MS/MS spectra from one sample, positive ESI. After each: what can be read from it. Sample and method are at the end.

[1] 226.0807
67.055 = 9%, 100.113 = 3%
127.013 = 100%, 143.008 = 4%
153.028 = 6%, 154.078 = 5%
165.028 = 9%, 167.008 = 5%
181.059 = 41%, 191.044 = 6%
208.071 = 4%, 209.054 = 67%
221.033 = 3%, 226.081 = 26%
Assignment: Neutral losses: CH3NO to 181.059. No confident formula. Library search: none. RT = 2.0 min

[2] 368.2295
70.066 = 6% = C4H8N+, 72.081 = 14% = C4H10N+
83.061 = 4% = C4H7N2+, 84.081 = 5% = C5H10N+
86.097 = 5% = C5H12N+, 110.072 = 100% = C5H8N3+
156.077 = 4% = C6H10N3O2+, 164.118 = 7% = C9H14N3+
166.061 = 19% = C7H8N3O2+, 209.140 = 7% = C10H17N4O+
220.108 = 12% = C11H14N3O2+, 237.135 = 34% = C11H17N4O2+
269.161 = 18% = C12H21N4O3+ loss of C5H9NO, 368.229 = 23% = C17H30N5O4+ precursor
Assignment: Tentatively CC(C)CC(NC(=O)C(Cc1cnc[nH]1)NC(=O)C(N)C(C)C)C(=O)O or a related isomer (C17H29N5O4, [M+H]+). RT = 2.1 min.
Chance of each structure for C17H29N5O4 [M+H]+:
- CCC(C)C(NC(=O)C(Cc1cnc[nH]1)NC(=O)C(N)C(C)C)C(=O)O, p=12%
- CC(C)CC(NC(=O)C(Cc1cnc[nH]1)NC(=O)C(N)C(C)C)C(=O)O, p=12%
- not listed, p=76%

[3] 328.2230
55.055 = 2%, 70.066 = 100% = C4H8N+
72.081 = 12% = C4H10N+, 84.081 = 2%
86.097 = 8% = C5H12N+, 98.061 = 2%
169.134 = 8% = C9H17N2O+, 183.149 = 5% = C10H19N2O+
197.129 = 8% = C10H17N2O2+, 211.144 = 5% = C11H19N2O2+
215.139 = 18% = C10H19N2O3+, 229.155 = 31% = C11H21N2O3+ loss of C5H9NO
296.138 = 2%, 328.223 = 22% = C16H30N3O4+ precursor
Assignment: Tentatively Diprotin B, CC(C)CC(NC(=O)C1CCCN1C(=O)C(N)C(C)C)C(=O)O or a related isomer (C16H29N3O4, [M+H]+). Likely class: Carboxylic acids and derivatives. RT = 2.3 min.
Chance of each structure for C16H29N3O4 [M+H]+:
- Diprotin B, CC(C)CC(NC(=O)C1CCCN1C(=O)C(N)C(C)C)C(=O)O, p=30%
- CCC(C)C(NC(=O)C1CCCN1C(=O)C(N)C(C)C)C(=O)O, p=11%
- not listed, p=59%

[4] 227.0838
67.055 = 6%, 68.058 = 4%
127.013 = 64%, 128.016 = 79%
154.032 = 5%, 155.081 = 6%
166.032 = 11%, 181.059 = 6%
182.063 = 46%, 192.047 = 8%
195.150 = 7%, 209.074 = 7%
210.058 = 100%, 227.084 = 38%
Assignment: Probably not a sample metabolite as such: iron adduct ion, FeC9H19N2O+. RT = 2.3 min

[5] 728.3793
70.066 = 100% = C4H8N+, 72.082 = 24% = C4H10N+
84.045 = 24% = C4H6NO+, 84.081 = 46% = C5H10N+
86.097 = 44% = C5H12N+, 102.056 = 7% = C4H8NO2+
110.072 = 24% = C5H8N3+, 120.081 = 12% = C8H10N+
129.103 = 28% = C6H13N2O+, 369.175 = 8%
468.245 = 8%, 514.250 = 8%
581.327 = 7% = C24H50N2NaO12+, 728.380 = 46% = C30H55N7NaO12+ precursor
Assignment: Ion formula probably C30H55N7NaO12+. This ion alone may not settle the call. RT = 2.3 min

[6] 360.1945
56.050 = 14% = C3H6N+, 61.011 = 8% = C2H5S+
70.066 = 100% = C4H8N+, 86.097 = 7% = C5H12N+
98.061 = 1%, 104.053 = 27% = C4H10NS+
132.102 = 2%, 181.098 = 3%
183.149 = 1%, 201.106 = 7% = C9H17N2OS+
229.102 = 7% = C10H17N2O2S+, 229.155 = 57% = C11H21N2O3+
342.185 = 1%, 360.195 = 28% = C16H30N3O4S+ precursor
Assignment: Likely formula C16H29N3O4S ([M+H]+, ion C16H30N3O4S+). Likely class: Carboxylic acids and derivatives. RT = 2.3 min.
Chance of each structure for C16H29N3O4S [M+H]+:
- Met-Pro-Leu, CSCCC(N)C(=O)N1CCCC1C(=O)NC(CC(C)C)C(=O)O, p=20%
- Met-Pro-Ile, CCC(C)C(NC(=O)C1CCCN1C(=O)C(N)CCSC)C(=O)O, p=17%
- not listed, p=63%

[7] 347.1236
70.066 = 8% = C4H8N+, 86.097 = 9% = C5H12N+
87.045 = 13% = C4H7O2+, 92.050 = 9% = C6H6N+
138.055 = 9% = C7H8NO2+, 166.050 = 8% = C8H8NO3+
198.091 = 7%, 226.086 = 12% = C14H12NO2+
241.097 = 22% = C14H13N2O2+, 287.103 = 12% = C15H15N2O4+ loss of C2H4O2
301.118 = 13% = C16H17N2O4+ loss of CH2O2, 315.108 = 8%
329.124 = 16%, 347.124 = 100% = C17H19N2O6+ precursor
Assignment: Ion formula probably C17H19N2O6+. RT = 2.3 min.
Chance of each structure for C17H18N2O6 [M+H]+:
- Cc1ccc(C)c(C2NC(CC(=O)O)(C(=O)O)C3C(=O)NC(=O)C23)c1, p=15%
- CCN1C(=O)C(=Cc2ccc(OC)c([N+](=O)[O-])c2)C(C(=O)OC)=C1C, p=4%
- not listed, p=81%

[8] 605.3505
60.045 = 22% = C2H6NO+, 70.066 = 50% = C4H8N+
72.082 = 100% = C4H10N+, 84.081 = 25% = C5H10N+
86.097 = 44% = C5H12N+, 110.072 = 20% = C5H8N3+
114.092 = 13% = C6H12NO+, 129.103 = 17% = C6H13N2O+
159.113 = 86% = C7H15N2O2+, 171.077 = 14% = C7H11N2O3+
187.108 = 29% = C8H15N2O3+, 357.177 = 25%
438.235 = 16% = C19H36NO10+, 456.246 = 30% = C20H34N5O7+
Assignment: Likely formula C26H48N6O10 ([M+H]+, ion C26H49N6O10+). RT = 2.3 min

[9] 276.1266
56.050 = 10% = C3H6N+, 58.996 = 12% = C2H3S+
67.055 = 9% = C5H7+, 86.007 = 14% = C3H4NS+
86.991 = 8% = C3H3OS+, 93.070 = 14% = C7H9+
97.011 = 13% = C5H5S+, 109.102 = 11% = C8H13+
132.012 = 14% = C4H6NO2S+, 154.123 = 15% = C9H16NO+
212.111 = 19% = C11H18NOS+ loss of CH2O2 + H2O, 230.121 = 12% = C11H20NO2S+ loss of CH2O2
258.116 = 13% = C12H20NO3S+ loss of H2O, 276.127 = 100% = C12H22NO4S+ precursor
Assignment: Tentatively 2-(7-carboxyheptyl)-1,3-thiazolidine-4-carboxylic acid, O=C(O)CCCCCCCC1NC(C(=O)O)CS1 (C12H21NO4S, [M+H]+). Likely class: Carboxylic acids and derivatives. RT = 2.3 min.
Chance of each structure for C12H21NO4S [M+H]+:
- 2-(7-carboxyheptyl)-1,3-thiazolidine-4-carboxylic acid, O=C(O)CCCCCCCC1NC(C(=O)O)CS1, p=68%
- not listed, p=32%

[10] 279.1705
86.097 = 52% = C5H12N+, 93.070 = 1%
103.055 = 4% = C8H7+, 120.081 = 100% = C8H10N+
132.102 = 2%, 149.024 = 1%
166.086 = 5% = C9H12NO2+, 233.165 = 2%
279.170 = 13% = C15H23N2O3+ precursor
Assignment: Tentatively H-Phe-Leu-OH, CC(C)CC(NC(=O)C(N)Cc1ccccc1)C(=O)O or a related isomer (C15H22N2O3, [M+H]+). Likely class: Carboxylic acids and derivatives. RT = 2.3 min

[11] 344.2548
55.055 = 5% = C4H7+, 69.071 = 2%
70.066 = 3%, 72.081 = 64% = C4H10N+
84.081 = 1%, 86.097 = 100% = C5H12N+
132.102 = 4%, 185.165 = 52% = C10H21N2O+
199.181 = 4% = C11H23N2O+, 213.160 = 43% = C11H21N2O2+
227.176 = 3%, 231.171 = 4% = C11H23N2O3+
245.186 = 5% = C12H25N2O3+ loss of C5H9NO, 344.255 = 2% = C17H34N3O4+ precursor
Assignment: Tentatively Val-Leu-Ile, CCC(C)C(NC(=O)C(CC(C)C)NC(=O)C(N)C(C)C)C(=O)O or a related isomer (C17H33N3O4, [M+H]+). Likely class: Polypeptides. RT = 2.4 min.
Chance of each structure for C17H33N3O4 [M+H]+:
- Val-Ile-Ile, CCC(C)C(NC(=O)C(NC(=O)C(N)C(C)C)C(C)CC)C(=O)O, p=6%
- Val-Ile-Leu, CCC(C)C(NC(=O)C(N)C(C)C)C(=O)NC(CC(C)C)C(=O)O, p=4%
- Val-Leu-Ile, CCC(C)C(NC(=O)C(CC(C)C)NC(=O)C(N)C(C)C)C(=O)O, p=3%
- not listed, p=87%

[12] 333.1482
67.055 = 8% = C5H7+, 86.006 = 18% = C3H4NS+
97.011 = 14% = C5H5S+, 109.102 = 9% = C8H13+
116.017 = 13% = C4H6NOS+, 137.096 = 14% = C9H13O+
154.123 = 10% = C9H16NO+, 184.133 = 8% = C10H18NO2+
212.111 = 29% = C11H18NOS+, 230.121 = 15%
230.140 = 12% = C11H20NO4+, 240.105 = 9% = C12H18NO2S+ loss of C2H7NO3
298.111 = 10% = C14H20NO4S+ loss of H2O + NH3, 333.148 = 100% = C14H25N2O5S+ precursor
Assignment: Likely formula C14H24N2O5S ([M+H]+, ion C14H25N2O5S+). Likely class: Carboxylic acids and derivatives. RT = 2.4 min.
Chance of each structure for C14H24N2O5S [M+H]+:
- O=C(O)CCCCCCCC1NC(C(=O)NCC(=O)O)CS1 (in silico), p=17%
- not listed, p=83%

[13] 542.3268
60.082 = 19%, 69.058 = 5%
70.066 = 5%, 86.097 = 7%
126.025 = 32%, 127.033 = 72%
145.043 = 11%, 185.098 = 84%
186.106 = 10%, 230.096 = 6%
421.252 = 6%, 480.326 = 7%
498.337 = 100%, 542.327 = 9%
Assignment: Low-mass fragments fit 86.097 C5H12N+, 60.082 C3H10N+. No confident formula. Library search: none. RT = 2.4 min

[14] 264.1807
55.055 = 6% = C4H7+, 57.034 = 3%
59.050 = 4%, 67.055 = 56% = C5H7+
69.071 = 5% = C5H9+, 81.070 = 8% = C6H9+
83.086 = 6% = C6H11+, 91.055 = 4%
95.086 = 4%, 109.102 = 68% = C8H13+
119.086 = 5% = C9H11+, 155.107 = 16% = C9H15O2+
173.118 = 35% = C9H17O3+ loss of C3H9NO2, 229.144 = 100% = C12H21O4+ loss of H2O + NH3
Assignment: Tentatively the lipid MG 9:1;O (C12H22O5, [M+NH4]+). RT = 2.5 min

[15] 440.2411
60.082 = 16% = C3H10N+, 71.074 = 4%
81.070 = 6% = C6H9+, 86.097 = 46% = C5H12N+
95.086 = 5% = C7H11+, 104.107 = 100% = C5H14NO+
120.081 = 6% = C8H10N+, 125.000 = 25% = C2H6O4P+
126.025 = 6%, 184.074 = 93% = C5H15NO4P+
185.098 = 18%, 396.231 = 5%
422.231 = 7% = C19H37NO7P+ loss of H2O, 440.241 = 59% = C19H39NO8P+ precursor
Assignment: Tentatively the lipid PC 11:0 (C19H38NO8P, [M+H]+). RT = 2.5 min

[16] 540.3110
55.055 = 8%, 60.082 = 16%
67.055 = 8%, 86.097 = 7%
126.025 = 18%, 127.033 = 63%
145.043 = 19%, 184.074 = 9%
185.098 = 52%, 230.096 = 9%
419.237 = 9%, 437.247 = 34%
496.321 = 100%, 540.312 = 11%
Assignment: Low-mass fragments fit 86.097 C5H12N+, 67.055 C5H7+, 60.082 C3H10N+, 55.055 C4H7+. No confident formula. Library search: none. RT = 2.5 min

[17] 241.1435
57.034 = 100% = C3H5O+, 67.055 = 43% = C5H7+
79.055 = 77% = C6H7+, 81.071 = 90% = C6H9+
83.086 = 40% = C6H11+, 93.070 = 97% = C7H9+
95.086 = 53% = C7H11+, 98.097 = 53%
121.102 = 91% = C9H13+, 127.013 = 42%
128.016 = 38%, 129.048 = 100%
145.043 = 71%, 241.144 = 84% = C13H21O4+ precursor
Assignment: The ion is C13H21O4+. RT = 2.5 min

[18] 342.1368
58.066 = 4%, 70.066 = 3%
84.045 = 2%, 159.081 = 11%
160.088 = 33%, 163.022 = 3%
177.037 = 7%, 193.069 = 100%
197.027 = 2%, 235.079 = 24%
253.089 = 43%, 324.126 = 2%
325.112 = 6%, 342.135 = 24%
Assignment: Candidate ion formulas, none certain: C16H24NO5S+ (100% of fragment height). Top candidate: [M+H]+ of C16H23NO5S. If C16H24NO5S+: fragment formulas: 325.112 C16H21O5S+, 253.089 C13H17O3S+, 235.079 C13H15O2S+, 193.069 C11H13OS+, 177.037 C10H9OS+, 159.081 C11H11O+, 58.066 C3H8N+. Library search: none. RT = 2.5 min

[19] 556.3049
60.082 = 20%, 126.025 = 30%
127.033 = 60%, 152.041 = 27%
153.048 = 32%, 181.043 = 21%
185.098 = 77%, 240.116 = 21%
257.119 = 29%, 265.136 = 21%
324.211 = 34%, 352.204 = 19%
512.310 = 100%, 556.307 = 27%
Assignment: Low-mass fragments fit 60.082 C3H10N+. No confident formula. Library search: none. RT = 2.5 min

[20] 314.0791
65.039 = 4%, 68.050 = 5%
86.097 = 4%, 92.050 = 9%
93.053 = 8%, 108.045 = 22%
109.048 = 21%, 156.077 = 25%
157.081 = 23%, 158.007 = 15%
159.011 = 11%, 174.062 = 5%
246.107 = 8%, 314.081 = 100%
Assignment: Low-mass fragments fit 156.077 C6H10N3O2+, 108.045 C6H6NO+, 92.050 C6H6N+, 86.097 C5H12N+, 68.050 C4H6N+, 65.039 C5H5+. No confident formula. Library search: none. RT = 2.5 min

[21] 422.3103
55.055 = 12% = C4H7+, 67.055 = 50% = C5H7+
79.055 = 14% = C6H7+, 81.071 = 30% = C6H9+
93.070 = 21% = C7H9+, 95.086 = 13% = C7H11+
107.086 = 12% = C8H11+, 109.102 = 48% = C8H13+
173.117 = 18% = C9H17O3+, 229.144 = 100% = C12H21O4+
269.175 = 47%, 277.216 = 14% = C18H29O2+
351.253 = 25% = C21H35O4+ loss of H9NO3, 369.264 = 13% = C21H37O5+ loss of 2 H2O + NH3
Assignment: Likely the lipid MG 18:1;O3 (C21H40O7, [M+NH4]+). RT = 2.6 min

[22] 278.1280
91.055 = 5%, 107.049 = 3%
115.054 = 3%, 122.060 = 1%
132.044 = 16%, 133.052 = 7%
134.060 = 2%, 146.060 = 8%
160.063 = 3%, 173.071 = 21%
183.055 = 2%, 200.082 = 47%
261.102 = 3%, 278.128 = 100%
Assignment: Neutral losses: C6H6 to 200.082. Low-mass fragments fit 115.054 C9H7+, 91.055 C7H7+. No confident formula. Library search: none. RT = 2.6 min

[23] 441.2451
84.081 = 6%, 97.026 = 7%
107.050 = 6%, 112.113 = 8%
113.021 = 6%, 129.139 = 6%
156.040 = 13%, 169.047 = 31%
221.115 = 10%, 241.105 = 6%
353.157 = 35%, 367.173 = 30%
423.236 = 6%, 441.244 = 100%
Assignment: Neutral losses: H2O to 423.236. Low-mass fragments fit 129.139 C7H17N2+, 112.113 C7H14N+, 107.050 C7H7O+, 84.081 C5H10N+. Often a marker: 84.081 (lysine or pipecolate immonium); isomers are possible. No confident formula. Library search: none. RT = 2.6 min

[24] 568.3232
58.066 = 6% = C3H8N+, 59.074 = 7%
60.082 = 11% = C3H10N+, 71.074 = 3%
86.097 = 36% = C5H12N+, 104.107 = 83% = C5H14NO+
125.000 = 18% = C2H6O4P+, 184.074 = 100% = C5H15NO4P+
256.095 = 3%, 299.113 = 2%
312.121 = 3%, 480.236 = 4% = C21H39NO9P+ loss of C5H12O
534.317 = 3%, 568.325 = 11% = C26H51NO10P+ precursor
Assignment: Tentatively the lipid PC 18:1;O2 (C26H50NO10P, [M+H]+). RT = 2.6 min

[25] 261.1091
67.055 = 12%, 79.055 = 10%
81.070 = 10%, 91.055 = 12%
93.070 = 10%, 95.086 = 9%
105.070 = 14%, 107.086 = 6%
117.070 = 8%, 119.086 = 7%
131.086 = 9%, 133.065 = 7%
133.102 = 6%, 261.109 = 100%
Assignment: Low-mass fragments fit 133.102 C10H13+, 131.086 C10H11+, 119.086 C9H11+, 117.070 C9H9+, 107.086 C8H11+, 105.070 C8H9+, 95.086 C7H11+, 93.070 C7H9+, 91.055 C7H7+, 81.070 C6H9+, 79.055 C6H7+, 67.055 C5H7+. Often a marker: 91.055 (benzyl or tropylium); isomers are possible. No confident formula. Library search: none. RT = 2.7 min

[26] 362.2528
55.055 = 58% = C4H7+, 67.055 = 100% = C5H7+
69.071 = 51% = C5H9+, 79.055 = 81% = C6H7+
81.034 = 47% = C5H5O+, 81.071 = 72% = C6H9+
83.050 = 68% = C5H7O+, 91.055 = 41% = C7H7+
93.070 = 74% = C7H9+, 95.050 = 36% = C6H7O+
95.086 = 77% = C7H11+, 139.112 = 54% = C9H15O+
153.128 = 47% = C10H17O+, 293.211 = 53%
Assignment: Likely formula C18H32O6 ([M+NH4]+, ion C18H36NO6+). RT = 2.7 min

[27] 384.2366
67.055 = 18% = C5H7+, 72.082 = 34% = C4H10N+
79.055 = 20% = C6H7+, 81.071 = 36% = C6H9+
84.081 = 24% = C5H10N+, 95.086 = 16% = C7H11+
109.065 = 18% = C7H9O+, 112.112 = 21% = C7H14N+
128.107 = 20% = C7H14NO+, 224.129 = 34%
296.295 = 22%, 310.311 = 20%
338.196 = 27% = C16H29NNaO5+ loss of C2H6O, 384.238 = 100% = C18H35NNaO6+ precursor
Assignment: Ion formula probably C18H35NNaO6+. This ion alone may not settle the call. RT = 2.7 min

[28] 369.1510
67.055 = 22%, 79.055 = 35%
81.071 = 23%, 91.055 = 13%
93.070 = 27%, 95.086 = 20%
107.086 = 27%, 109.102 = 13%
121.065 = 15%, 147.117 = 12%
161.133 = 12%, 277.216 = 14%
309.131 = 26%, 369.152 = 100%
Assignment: Neutral losses: C2H4O2 to 309.131. Low-mass fragments fit 161.133 C12H17+, 147.117 C11H15+, 109.102 C8H13+, 107.086 C8H11+, 95.086 C7H11+, 93.070 C7H9+, 91.055 C7H7+, 81.071 C6H9+, 79.055 C6H7+, 67.055 C5H7+. Often a marker: 91.055 (benzyl or tropylium); isomers are possible. No confident formula. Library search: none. RT = 2.7 min

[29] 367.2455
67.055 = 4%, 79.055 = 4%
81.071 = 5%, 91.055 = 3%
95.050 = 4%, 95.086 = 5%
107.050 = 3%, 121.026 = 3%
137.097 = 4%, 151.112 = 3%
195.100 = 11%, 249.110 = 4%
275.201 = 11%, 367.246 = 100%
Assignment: Low-mass fragments fit 107.050 C7H7O+, 95.086 C7H11+, 95.050 C6H7O+, 91.055 C7H7+, 81.071 C6H9+, 79.055 C6H7+, 67.055 C5H7+. Often a marker: 91.055 (benzyl or tropylium); isomers are possible. No confident formula. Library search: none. RT = 2.7 min

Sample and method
Sample origin: Mus musculus
MS platform: Q Exactive Plus
Preparation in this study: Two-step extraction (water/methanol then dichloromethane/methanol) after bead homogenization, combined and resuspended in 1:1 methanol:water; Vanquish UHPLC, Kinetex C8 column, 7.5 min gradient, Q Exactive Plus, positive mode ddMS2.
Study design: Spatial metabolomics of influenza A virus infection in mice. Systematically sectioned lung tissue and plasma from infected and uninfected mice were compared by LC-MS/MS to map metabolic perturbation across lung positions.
Material: lung tissue
Extract: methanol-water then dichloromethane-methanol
Latitude and longitude as deposited: 35.19 N, 97.44 W
Method: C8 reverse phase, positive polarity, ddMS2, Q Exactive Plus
Treatment: influenza A virus infection
Health: influenza
Project: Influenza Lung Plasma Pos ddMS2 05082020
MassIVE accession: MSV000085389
